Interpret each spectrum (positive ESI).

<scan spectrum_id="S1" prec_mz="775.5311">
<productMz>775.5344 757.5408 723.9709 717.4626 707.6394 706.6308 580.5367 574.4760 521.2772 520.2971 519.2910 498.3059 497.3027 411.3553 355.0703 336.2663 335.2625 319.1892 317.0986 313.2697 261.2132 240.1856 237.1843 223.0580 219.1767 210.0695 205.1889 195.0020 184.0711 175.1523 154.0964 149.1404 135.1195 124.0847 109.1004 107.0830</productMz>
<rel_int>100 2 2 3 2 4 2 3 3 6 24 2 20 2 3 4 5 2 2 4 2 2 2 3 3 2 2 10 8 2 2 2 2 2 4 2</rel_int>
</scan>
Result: Fragments with one fitting formula: 149.1404 C5H17N4O+, 109.1004 C8H13+. Formula: undetermined. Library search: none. Retention time: 9.3 min.

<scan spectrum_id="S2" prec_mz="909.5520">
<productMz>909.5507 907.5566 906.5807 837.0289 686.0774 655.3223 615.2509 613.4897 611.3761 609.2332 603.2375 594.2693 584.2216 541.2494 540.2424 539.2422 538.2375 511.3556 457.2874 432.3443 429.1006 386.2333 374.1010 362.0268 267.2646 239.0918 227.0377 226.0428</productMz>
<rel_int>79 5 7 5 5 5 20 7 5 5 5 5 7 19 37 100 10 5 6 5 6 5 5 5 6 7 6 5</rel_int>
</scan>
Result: Ion C55H74N4NaO6+, likely [M+Na]+ of C55H74N4O6; structure open. Class: Tetrapyrroles and derivatives. Another ion of the same compound would help confirm this. Retention time: 10.6 min.
Annotated peaks: 226.0428: C6H9N3NaO5+; 227.0377: C5H8N4NaO5+; 386.2333: C23H32NO4+; 540.2424: C36H32N2O3+•; 609.2332: C37H34N2NaO5+; 615.2509: C38H35N2O6+; 655.3223: C39H44N4NaO4+; 909.5507: C55H74N4NaO6+ precursor

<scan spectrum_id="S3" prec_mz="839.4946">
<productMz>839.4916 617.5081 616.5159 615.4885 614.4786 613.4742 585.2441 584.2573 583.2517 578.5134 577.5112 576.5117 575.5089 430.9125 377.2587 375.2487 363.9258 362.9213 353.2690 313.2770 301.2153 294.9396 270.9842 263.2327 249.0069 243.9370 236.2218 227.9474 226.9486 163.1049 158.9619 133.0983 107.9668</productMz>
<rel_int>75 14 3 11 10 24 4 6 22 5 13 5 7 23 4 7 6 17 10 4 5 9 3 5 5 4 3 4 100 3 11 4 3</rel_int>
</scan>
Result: Best ion formula, uncertain: C46H72NaO12+. A better scan would help confirm this. Retention time: 12.2 min.

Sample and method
Source: Atta texana
Mass spectrometer: maXis
Study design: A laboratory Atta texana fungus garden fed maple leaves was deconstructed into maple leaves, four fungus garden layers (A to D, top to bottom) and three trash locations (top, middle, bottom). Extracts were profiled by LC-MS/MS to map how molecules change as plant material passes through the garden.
Sample metadata: extract: dichloromethane-methanol (2:1); setting: fungus garden layer A; method: C18 reversed phase LC, maXis Q-TOF, ESI positive; material: fungus garden
Title: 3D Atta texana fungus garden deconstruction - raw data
